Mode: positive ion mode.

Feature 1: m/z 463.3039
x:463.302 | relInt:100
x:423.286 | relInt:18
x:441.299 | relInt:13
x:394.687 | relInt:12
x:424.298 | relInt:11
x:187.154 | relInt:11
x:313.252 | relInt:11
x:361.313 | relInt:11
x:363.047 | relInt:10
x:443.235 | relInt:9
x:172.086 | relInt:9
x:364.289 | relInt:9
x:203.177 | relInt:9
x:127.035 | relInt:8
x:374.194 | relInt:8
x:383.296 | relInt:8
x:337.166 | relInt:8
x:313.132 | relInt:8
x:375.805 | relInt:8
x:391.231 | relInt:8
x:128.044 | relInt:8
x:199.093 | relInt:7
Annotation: Ion formula C25H44NaO6+; adduct and structure open. Another ion of the same compound would help confirm this. RT 382 s.

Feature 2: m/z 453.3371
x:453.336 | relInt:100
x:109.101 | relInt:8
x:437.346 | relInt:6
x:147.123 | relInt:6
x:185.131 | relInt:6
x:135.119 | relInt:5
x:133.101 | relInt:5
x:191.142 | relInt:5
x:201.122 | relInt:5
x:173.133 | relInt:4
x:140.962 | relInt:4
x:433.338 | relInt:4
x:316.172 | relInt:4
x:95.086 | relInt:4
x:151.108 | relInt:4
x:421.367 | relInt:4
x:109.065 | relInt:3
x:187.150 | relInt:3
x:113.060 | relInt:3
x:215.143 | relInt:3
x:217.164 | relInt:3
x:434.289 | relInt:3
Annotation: Best ion formula, uncertain: C30H45O3+. RT 460 s.

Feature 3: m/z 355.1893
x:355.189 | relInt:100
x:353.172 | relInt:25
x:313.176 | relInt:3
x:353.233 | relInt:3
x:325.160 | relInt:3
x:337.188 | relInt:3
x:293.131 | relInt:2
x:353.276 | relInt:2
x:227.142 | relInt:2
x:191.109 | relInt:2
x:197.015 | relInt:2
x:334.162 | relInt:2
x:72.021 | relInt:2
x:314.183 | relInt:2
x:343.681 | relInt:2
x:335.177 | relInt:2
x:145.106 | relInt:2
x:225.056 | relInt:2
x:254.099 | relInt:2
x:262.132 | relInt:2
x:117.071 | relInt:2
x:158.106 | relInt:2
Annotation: Best ion formula, uncertain: C20H28NaO4+. This scan alone may not settle the call. RT 197 s.

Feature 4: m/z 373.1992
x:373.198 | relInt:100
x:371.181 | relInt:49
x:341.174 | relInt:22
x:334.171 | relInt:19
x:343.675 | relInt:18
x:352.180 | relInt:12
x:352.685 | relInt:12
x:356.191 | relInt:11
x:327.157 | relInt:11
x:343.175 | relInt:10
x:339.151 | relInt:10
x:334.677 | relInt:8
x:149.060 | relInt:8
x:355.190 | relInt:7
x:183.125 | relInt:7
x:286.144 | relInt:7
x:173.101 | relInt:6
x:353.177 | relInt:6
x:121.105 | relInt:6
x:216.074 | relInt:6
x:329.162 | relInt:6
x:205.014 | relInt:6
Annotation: Best ion formula, uncertain: C20H30NaO5+. This scan alone may not settle the call. RT 203 s.

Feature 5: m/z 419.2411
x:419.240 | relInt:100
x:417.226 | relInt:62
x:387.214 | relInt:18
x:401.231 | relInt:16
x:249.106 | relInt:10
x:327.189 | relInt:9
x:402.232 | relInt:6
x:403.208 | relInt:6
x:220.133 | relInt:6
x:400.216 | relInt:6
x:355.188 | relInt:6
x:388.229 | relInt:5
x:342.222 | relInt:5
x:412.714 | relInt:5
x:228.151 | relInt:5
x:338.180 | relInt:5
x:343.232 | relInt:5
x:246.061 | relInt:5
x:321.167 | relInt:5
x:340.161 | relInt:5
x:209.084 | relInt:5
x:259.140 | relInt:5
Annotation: Best ion formula, uncertain: C22H36NaO6+. RT 202 s.

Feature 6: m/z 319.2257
x:319.226 | relInt:100 | ion:C20H31O3+ (precursor)
x:301.214 | relInt:32 | ion:C20H29O2+ (loss of H2O)
x:302.216 | relInt:5
x:317.209 | relInt:2
x:242.285 | relInt:2
x:243.292 | relInt:1
x:303.220 | relInt:1
x:299.192 | relInt:1
x:296.712 | relInt:1
x:209.115 | relInt:1
Annotation: Best ion formula, uncertain: C20H31O3+. This scan alone may not settle the call. Estimated probability 0.76. RT 324 s.

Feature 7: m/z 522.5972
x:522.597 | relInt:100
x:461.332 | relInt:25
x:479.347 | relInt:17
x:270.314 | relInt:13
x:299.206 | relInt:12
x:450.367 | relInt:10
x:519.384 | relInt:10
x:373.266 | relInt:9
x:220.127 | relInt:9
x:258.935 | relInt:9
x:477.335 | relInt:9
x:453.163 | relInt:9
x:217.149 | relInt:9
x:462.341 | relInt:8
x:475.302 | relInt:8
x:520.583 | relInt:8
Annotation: Best ion formula, uncertain: C36H76N+. This scan alone may not settle the call. RT 529 s.

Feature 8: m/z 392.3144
x:392.313 | relInt:100 | ion:C24H42NO3+ (precursor)
x:221.176 | relInt:63
x:250.178 | relInt:23 | ion:C15H24NO2+
x:374.301 | relInt:23 | ion:C24H40NO2+ (loss of H2O)
x:222.181 | relInt:21
x:236.162 | relInt:16 | ion:C14H22NO2+
x:220.166 | relInt:13
x:375.304 | relInt:11
x:290.209 | relInt:9 | ion:C18H28NO2+
x:238.176 | relInt:9
x:251.182 | relInt:9
x:192.135 | relInt:8
x:206.150 | relInt:8
x:150.088 | relInt:5
x:264.190 | relInt:5
x:235.188 | relInt:4
x:390.295 | relInt:4
x:108.046 | relInt:4 | ion:C6H6NO+
x:377.338 | relInt:4
x:136.076 | relInt:4 | ion:C8H10NO+
x:277.201 | relInt:4
x:152.081 | relInt:3
Annotation: Best ion formula, uncertain: C24H42NO3+. This scan alone may not settle the call. Estimated probability 0.66. RT 448 s.

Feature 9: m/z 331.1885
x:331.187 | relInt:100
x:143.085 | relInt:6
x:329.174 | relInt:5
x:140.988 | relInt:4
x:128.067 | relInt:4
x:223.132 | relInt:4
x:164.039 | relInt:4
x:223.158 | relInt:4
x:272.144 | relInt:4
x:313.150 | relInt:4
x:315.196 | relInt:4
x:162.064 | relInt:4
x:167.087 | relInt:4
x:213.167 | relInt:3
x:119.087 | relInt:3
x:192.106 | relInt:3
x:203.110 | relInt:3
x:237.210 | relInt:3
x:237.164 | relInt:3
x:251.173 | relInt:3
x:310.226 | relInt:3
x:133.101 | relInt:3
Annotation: Best ion formula, uncertain: C18H28NaO4+. This scan alone may not settle the call. RT 275 s.

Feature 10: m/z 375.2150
x:375.214 | relInt:100 | ion:C20H32NaO5+ (precursor)
x:288.170 | relInt:88
x:233.113 | relInt:55 | ion:C12H18NaO3+
x:373.198 | relInt:46
x:287.130 | relInt:42
x:329.174 | relInt:35 | ion:C18H26NaO4+ (loss of C2H6O)
x:234.120 | relInt:27
x:339.200 | relInt:26
x:327.157 | relInt:25
x:269.153 | relInt:23
x:229.155 | relInt:19 | ion:C14H22NaO+
x:190.093 | relInt:16
x:193.083 | relInt:15 | ion:C9H14NaO3+
x:241.042 | relInt:14
x:305.170 | relInt:14 | ion:C16H26NaO4+ (loss of C4H6O)
x:228.151 | relInt:14
x:286.155 | relInt:14
x:151.038 | relInt:14
x:185.131 | relInt:14
x:356.212 | relInt:14
x:287.157 | relInt:14
x:195.110 | relInt:13
Annotation: Best ion formula, uncertain: C20H32NaO5+. This scan alone may not settle the call. Estimated probability 0.81. RT 223 s.

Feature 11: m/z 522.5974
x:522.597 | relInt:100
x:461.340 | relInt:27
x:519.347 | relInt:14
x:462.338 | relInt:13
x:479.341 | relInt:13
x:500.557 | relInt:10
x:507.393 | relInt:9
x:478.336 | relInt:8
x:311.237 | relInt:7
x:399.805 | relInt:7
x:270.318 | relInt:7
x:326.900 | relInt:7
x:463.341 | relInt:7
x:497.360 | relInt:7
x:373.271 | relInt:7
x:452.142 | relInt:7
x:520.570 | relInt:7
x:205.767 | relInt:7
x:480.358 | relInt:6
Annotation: Best ion formula, uncertain: C36H76N+. This scan alone may not settle the call. RT 528 s.

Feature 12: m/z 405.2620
x:387.251 | relInt:100 | ion:C24H35O4+ (loss of H2O)
x:405.259 | relInt:42 | ion:C24H37O5+ (precursor)
x:388.255 | relInt:36
x:389.256 | relInt:6
x:339.187 | relInt:6
x:121.109 | relInt:3
x:277.174 | relInt:3
x:319.194 | relInt:3
x:365.277 | relInt:3
x:303.355 | relInt:3
x:260.080 | relInt:3
x:402.351 | relInt:3
x:341.161 | relInt:3
x:243.182 | relInt:3
x:119.050 | relInt:3
x:133.065 | relInt:3
x:320.188 | relInt:3
x:163.112 | relInt:3
x:337.246 | relInt:3
x:383.184 | relInt:3
x:389.153 | relInt:3
x:325.045 | relInt:3
Annotation: Best ion formula, uncertain: C24H37O5+. Estimated probability 0.59. RT 344 s.
Structure candidates for C24H36O5 [M+H]+, most likely first: 3a-7,12-diketo-cholanic-acid, CC(CCC(=O)O)C1CCC2C3C(=O)CC4CC(O)CCC4(C)C3CC(=O)C12C, p=0.40 | other, p=0.60

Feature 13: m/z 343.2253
x:343.224 | relInt:100 | ion:C20H32NaO3+ (precursor)
x:325.213 | relInt:30 | ion:C20H30NaO2+ (loss of H2O)
x:326.217 | relInt:8
x:163.077 | relInt:2 | ion:C10H11O2+
x:143.085 | relInt:2
x:332.152 | relInt:2
x:133.106 | relInt:2
x:131.086 | relInt:1 | ion:C10H11+
x:121.013 | relInt:1
x:265.140 | relInt:1
x:203.100 | relInt:1
x:341.290 | relInt:1
x:226.183 | relInt:1
x:323.675 | relInt:1
x:214.100 | relInt:1
x:232.115 | relInt:1
x:286.243 | relInt:1
x:165.091 | relInt:1
x:341.207 | relInt:1
x:211.861 | relInt:1
x:277.034 | relInt:1
x:91.053 | relInt:1
Annotation: Best ion formula, uncertain: C20H32NaO3+. Estimated probability 0.80. RT 356 s.

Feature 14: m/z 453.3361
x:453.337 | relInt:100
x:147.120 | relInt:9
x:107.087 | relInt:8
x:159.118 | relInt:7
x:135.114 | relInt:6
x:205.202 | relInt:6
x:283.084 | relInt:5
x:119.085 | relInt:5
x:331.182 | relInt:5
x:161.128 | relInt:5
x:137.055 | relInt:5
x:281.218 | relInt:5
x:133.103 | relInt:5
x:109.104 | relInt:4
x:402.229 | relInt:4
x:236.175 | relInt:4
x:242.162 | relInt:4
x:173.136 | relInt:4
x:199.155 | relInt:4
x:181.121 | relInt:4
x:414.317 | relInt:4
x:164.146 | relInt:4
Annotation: Best ion formula, uncertain: C30H45O3+. RT 456 s.

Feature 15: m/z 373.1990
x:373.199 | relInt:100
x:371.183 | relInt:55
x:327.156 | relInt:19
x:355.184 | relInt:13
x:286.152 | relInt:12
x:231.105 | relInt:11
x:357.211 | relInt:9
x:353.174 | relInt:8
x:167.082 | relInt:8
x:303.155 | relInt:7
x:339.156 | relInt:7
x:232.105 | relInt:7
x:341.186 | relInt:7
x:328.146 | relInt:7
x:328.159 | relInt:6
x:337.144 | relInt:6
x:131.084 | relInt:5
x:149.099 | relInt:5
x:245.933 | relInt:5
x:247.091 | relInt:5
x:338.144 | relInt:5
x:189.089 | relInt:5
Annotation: Best ion formula, uncertain: C20H30NaO5+. RT 206 s.

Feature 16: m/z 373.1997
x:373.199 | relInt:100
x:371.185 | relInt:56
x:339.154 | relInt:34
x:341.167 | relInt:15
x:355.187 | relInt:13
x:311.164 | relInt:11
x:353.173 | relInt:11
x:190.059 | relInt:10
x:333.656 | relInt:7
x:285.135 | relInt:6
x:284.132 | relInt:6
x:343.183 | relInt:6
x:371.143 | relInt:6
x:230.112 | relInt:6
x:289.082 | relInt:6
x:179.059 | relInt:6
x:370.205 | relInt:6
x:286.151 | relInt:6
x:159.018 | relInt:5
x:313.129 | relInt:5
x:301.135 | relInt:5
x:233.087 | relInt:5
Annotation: Best ion formula, uncertain: C20H30NaO5+. This scan alone may not settle the call. RT 197 s.

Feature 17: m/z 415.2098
x:415.206 | relInt:100 | ion:C22H32NaO6+ (precursor)
x:339.158 | relInt:54
x:355.187 | relInt:53 | ion:C20H28NaO4+ (loss of C2H4O2)
x:399.218 | relInt:41
x:413.192 | relInt:33
x:355.220 | relInt:31
x:371.186 | relInt:31
x:372.191 | relInt:31
x:385.201 | relInt:30 | ion:C21H30NaO5+ (loss of CH2O)
x:316.203 | relInt:25
x:387.210 | relInt:25 | ion:C21H32NaO5+ (loss of CO)
x:369.197 | relInt:24
x:171.116 | relInt:24 | ion:C13H15+
x:249.110 | relInt:22
x:129.064 | relInt:21
x:229.165 | relInt:21
x:342.135 | relInt:20
x:383.257 | relInt:20
x:398.203 | relInt:20
x:401.249 | relInt:20
x:157.104 | relInt:19
x:298.183 | relInt:19
Annotation: Best ion formula, uncertain: C22H32NaO6+. Estimated probability 0.54. RT 202 s.

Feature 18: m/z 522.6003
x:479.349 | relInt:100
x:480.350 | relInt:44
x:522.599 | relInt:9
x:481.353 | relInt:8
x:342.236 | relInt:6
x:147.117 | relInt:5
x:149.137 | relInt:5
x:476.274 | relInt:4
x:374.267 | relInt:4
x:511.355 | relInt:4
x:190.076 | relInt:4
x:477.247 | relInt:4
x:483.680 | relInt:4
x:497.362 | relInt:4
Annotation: Best ion formula, uncertain: C36H76N+. This scan alone may not settle the call. Some main peaks are unassigned, so the spectrum may be mixed. RT 464 s.

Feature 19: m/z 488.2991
x:488.296 | relInt:100 | ion:C26H43NNaO6+ (precursor)
x:413.263 | relInt:12 | ion:C24H38NaO4+ (loss of C2H5NO2)
x:471.297 | relInt:11
x:192.095 | relInt:9
x:429.189 | relInt:9
x:455.194 | relInt:9
x:220.050 | relInt:9
x:470.282 | relInt:9 | ion:C26H41NNaO5+ (loss of H2O)
x:206.135 | relInt:8
x:468.280 | relInt:8
x:426.181 | relInt:8
x:323.253 | relInt:7 | ion:C18H36NaO3+
x:183.143 | relInt:7
x:242.152 | relInt:7
x:251.113 | relInt:7
x:107.050 | relInt:7 | ion:C7H7O+
x:355.169 | relInt:7
x:460.735 | relInt:7
x:171.080 | relInt:7
x:397.194 | relInt:7
x:133.063 | relInt:6 | ion:C7H10NaO+
x:262.083 | relInt:6
Annotation: Best ion formula, uncertain: C26H43NNaO6+. This scan alone may not settle the call. Estimated probability 0.83. RT 184 s.

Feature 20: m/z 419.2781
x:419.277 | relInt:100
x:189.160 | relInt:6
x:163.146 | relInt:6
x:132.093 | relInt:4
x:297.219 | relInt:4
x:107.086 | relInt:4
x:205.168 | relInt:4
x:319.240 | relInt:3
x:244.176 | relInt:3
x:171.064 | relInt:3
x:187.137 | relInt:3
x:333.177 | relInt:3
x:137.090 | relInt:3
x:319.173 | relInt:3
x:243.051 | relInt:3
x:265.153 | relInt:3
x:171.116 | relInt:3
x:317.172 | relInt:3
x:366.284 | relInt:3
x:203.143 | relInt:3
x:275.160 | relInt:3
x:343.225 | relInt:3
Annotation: Ion formula C23H40NaO5+; adduct and structure open. Another ion of the same compound would help confirm this. RT 388 s.

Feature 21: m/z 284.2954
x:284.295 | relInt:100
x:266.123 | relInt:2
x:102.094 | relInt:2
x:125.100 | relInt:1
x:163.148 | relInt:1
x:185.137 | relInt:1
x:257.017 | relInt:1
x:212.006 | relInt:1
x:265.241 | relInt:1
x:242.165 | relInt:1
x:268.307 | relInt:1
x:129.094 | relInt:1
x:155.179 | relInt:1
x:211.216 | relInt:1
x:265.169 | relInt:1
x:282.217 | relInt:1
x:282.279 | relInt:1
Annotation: Best ion formula, uncertain: C18H38NO+. RT 538 s.

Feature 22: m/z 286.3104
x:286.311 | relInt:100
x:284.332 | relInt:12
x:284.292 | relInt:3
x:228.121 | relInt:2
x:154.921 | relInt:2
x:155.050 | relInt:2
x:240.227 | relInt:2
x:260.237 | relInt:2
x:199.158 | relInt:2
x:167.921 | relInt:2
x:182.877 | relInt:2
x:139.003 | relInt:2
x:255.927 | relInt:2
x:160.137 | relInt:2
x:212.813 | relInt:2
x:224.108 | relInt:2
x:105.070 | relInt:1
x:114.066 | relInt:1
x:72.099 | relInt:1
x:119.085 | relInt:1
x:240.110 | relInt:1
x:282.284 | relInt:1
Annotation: Best ion formula, uncertain: C18H40NO+. This scan alone may not settle the call. RT 434 s.

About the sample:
Sample origin: Cyanobacteria
Instrument: maXis
Preparation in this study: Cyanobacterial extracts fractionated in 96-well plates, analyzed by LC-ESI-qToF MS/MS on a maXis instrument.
Method: LC-ESI-qToF MS/MS, maXis
Dataset: Cyanobacteria
